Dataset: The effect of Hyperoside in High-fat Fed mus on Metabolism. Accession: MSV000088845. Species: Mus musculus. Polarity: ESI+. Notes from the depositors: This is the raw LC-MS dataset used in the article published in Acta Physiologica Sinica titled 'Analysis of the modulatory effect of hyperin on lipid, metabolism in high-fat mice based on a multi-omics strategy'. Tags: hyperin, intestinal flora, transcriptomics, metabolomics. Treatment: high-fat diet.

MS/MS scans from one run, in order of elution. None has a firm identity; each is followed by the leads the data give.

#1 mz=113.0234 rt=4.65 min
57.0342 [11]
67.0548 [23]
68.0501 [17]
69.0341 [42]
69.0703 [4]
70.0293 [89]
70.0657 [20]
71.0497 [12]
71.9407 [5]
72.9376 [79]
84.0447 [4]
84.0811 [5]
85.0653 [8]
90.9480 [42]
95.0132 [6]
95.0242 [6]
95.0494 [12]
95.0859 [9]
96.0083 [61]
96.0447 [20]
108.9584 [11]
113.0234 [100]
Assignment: Mass differences fit CO2 to 69.0341. Small ions: 95.0132 C5H3O2+.

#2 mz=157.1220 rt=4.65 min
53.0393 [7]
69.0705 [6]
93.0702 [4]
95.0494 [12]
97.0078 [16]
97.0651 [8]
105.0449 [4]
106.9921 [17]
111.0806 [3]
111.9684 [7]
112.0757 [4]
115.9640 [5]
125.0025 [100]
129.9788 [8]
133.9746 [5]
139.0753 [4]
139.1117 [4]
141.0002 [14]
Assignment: Ion C9H17O2+, likely [M+H]+ of C9H16O2; structure open. Much of the strong signal is not assigned to this ion.

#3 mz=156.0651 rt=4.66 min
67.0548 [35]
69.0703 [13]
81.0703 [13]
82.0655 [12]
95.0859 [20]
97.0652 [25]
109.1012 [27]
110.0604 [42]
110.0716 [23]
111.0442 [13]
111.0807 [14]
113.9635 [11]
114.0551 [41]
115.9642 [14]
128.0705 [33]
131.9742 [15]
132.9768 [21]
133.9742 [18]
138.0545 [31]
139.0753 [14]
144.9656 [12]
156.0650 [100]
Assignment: Ion formula probably C7H10NO3+. Estimated probability 0.68.
Peak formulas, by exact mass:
- 67.0548 = C5H7+ (loss of C2H3NO3)
- 69.0703 = C5H9+ (loss of C2HNO3)
- 81.0703 = C6H9+ (loss of CHNO3)
- 82.0655 = C5H8N+ (loss of C2H2O3)
- 97.0652 = C6H9O+ (loss of CHNO2)
- 110.0604 = C6H8NO+ (loss of CH2O2)
- 111.0442 = C6H7O2+ (loss of CH3NO)
- 114.0551 = C5H8NO2+ (loss of C2H2O)
- 128.0705 = C6H10NO2+ (loss of CO)
- 138.0545 = C7H8NO2+ (loss of H2O)
- 156.0650 = precursor

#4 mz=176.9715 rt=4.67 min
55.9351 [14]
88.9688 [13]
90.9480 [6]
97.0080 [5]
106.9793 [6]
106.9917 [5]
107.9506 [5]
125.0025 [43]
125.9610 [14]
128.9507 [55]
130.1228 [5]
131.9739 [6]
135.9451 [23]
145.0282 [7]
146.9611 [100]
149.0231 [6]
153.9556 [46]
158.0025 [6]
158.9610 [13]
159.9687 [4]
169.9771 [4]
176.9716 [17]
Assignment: Reads as inorganic or metal-containing ion. Estimated probability 0.80.

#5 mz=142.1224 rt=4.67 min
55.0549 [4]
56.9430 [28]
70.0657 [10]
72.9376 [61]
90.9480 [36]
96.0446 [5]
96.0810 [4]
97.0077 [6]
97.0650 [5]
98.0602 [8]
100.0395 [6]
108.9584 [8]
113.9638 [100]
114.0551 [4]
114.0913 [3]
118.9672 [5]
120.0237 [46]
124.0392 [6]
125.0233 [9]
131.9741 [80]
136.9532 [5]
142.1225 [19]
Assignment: Reads as inorganic or metal-containing ion. Estimated probability 0.80.

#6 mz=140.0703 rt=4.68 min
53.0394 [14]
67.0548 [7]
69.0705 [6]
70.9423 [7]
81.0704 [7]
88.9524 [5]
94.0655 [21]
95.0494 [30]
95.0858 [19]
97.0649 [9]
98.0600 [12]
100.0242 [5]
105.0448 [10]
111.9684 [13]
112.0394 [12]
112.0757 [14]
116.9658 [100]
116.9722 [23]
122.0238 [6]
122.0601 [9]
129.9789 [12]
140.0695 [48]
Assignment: Ion C7H10NO2+, likely [M+H]+ of C7H9NO2; structure open.

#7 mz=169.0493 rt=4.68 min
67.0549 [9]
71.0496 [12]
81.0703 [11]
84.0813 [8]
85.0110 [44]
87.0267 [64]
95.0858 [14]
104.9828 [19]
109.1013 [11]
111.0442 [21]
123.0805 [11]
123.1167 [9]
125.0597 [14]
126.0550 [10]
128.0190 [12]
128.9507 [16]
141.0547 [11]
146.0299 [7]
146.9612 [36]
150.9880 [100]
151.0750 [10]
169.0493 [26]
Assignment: Ion C8H9O4+, likely [M+H]+ of C8H8O4; structure open.

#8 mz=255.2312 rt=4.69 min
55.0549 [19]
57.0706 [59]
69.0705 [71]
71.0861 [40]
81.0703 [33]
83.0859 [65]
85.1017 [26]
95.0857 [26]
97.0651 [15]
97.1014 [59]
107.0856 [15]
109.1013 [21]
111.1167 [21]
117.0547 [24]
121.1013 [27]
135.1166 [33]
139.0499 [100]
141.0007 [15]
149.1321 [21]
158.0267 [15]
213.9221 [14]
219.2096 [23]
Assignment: Ion formula C16H31O2+; adduct and structure open. Likely class: Fatty Acyls. Estimated probability 1.00.
Peak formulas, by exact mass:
- 55.0549 = C4H7+
- 57.0706 = C4H9+
- 69.0705 = C5H9+
- 71.0861 = C5H11+
- 81.0703 = C6H9+
- 83.0859 = C6H11+
- 85.1017 = C6H13+
- 95.0857 = C7H11+
- 97.0651 = C6H9O+
- 97.1014 = C7H13+
- 107.0856 = C8H11+
- 109.1013 = C8H13+
- 111.1167 = C8H15+
- 121.1013 = C9H13+
- 135.1166 = C10H15+

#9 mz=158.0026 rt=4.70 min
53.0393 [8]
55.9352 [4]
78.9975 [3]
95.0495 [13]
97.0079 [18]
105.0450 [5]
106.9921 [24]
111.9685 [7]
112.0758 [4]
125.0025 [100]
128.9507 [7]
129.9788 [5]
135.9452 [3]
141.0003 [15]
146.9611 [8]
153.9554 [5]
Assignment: Unassigned.

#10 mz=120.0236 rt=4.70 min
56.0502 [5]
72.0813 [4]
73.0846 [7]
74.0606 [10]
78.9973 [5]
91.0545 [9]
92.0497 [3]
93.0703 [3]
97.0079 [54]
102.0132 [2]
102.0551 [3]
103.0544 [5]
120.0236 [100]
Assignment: Unknown.

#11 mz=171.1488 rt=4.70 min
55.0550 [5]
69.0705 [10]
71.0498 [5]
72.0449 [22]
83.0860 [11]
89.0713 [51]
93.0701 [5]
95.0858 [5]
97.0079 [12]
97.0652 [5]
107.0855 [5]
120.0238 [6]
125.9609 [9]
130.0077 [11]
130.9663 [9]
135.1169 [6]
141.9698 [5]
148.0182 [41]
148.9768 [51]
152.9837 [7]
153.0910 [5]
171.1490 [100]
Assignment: Ion formula probably C9H19N2O+.

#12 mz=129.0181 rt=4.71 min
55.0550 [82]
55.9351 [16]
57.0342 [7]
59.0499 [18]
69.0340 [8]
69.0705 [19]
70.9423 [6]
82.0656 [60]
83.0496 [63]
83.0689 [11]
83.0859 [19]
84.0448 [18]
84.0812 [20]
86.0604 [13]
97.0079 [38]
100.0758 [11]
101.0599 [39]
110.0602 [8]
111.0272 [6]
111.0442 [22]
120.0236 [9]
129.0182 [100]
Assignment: No confident match or formula.

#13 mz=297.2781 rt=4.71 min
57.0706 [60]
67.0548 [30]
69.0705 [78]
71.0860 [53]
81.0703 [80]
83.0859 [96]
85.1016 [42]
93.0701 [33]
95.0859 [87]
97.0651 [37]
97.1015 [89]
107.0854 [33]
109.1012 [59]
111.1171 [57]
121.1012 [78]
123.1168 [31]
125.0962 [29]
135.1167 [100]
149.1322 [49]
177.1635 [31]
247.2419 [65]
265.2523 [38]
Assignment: Tentatively the lipid FA 18:1 methyl ester (C19H36O2, [M+H]+). Estimated probability 0.64.
Peak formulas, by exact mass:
- 57.0706 = C4H9+
- 67.0548 = C5H7+
- 69.0705 = C5H9+
- 71.0860 = C5H11+
- 81.0703 = C6H9+
- 83.0859 = C6H11+
- 85.1016 = C6H13+
- 93.0701 = C7H9+
- 95.0859 = C7H11+
- 97.0651 = C6H9O+
- 97.1015 = C7H13+
- 107.0854 = C8H11+
- 109.1012 = C8H13+
- 111.1171 = C8H15+
- 121.1012 = C9H13+
- 123.1168 = C9H15+
- 125.0962 = C8H13O+
- 135.1167 = C10H15+
- 149.1322 = C11H17+
- 247.2419 = C18H31+ (loss of CH6O2)
- 265.2523 = C18H33O+ (loss of CH4O)

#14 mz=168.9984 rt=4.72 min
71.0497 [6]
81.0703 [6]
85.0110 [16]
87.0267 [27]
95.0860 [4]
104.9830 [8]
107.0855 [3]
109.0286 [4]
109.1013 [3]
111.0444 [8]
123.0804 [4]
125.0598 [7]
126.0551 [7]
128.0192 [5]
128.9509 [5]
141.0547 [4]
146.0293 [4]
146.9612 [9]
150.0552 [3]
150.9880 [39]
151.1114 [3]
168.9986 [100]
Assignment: Ion C4H9O3S2+, likely [M+H]+ of C4H8O3S2; structure open. Estimated probability 0.78.
Possible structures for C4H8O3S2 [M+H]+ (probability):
- O=S1(=O)CCC(O)CS1 (in silico): 0.10
- 2,2-dioxodithian-4-ol, O=S1(=O)CC(O)CCS1: 0.06
- 1,1-dioxo-4-sulfanylthiolan-3-ol, O=S1(=O)CC(O)C(S)C1: 0.03
- something else: 0.81
Peak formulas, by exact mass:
- 71.0497 = C4H7O+ (loss of H2O2S2)
- 85.0110 = C4H5S+ (loss of H4O3S)
- 87.0267 = C4H7S+ (loss of H2O3S)
- 104.9830 = C3H5S2+ (loss of CH2O2 + H2O)
- 150.9880 = C4H7O2S2+ (loss of H2O)
- 168.9986 = precursor

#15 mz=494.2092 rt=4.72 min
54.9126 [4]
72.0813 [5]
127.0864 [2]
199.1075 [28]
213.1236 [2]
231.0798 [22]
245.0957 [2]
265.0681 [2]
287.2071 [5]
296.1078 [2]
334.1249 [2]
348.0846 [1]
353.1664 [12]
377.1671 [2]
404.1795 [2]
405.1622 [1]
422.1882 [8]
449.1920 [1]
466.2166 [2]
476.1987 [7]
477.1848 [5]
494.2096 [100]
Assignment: Mass differences fit NH3 to 477.1848, H2O to 476.1987. Small ions: 127.0864 C6H11N2O+.
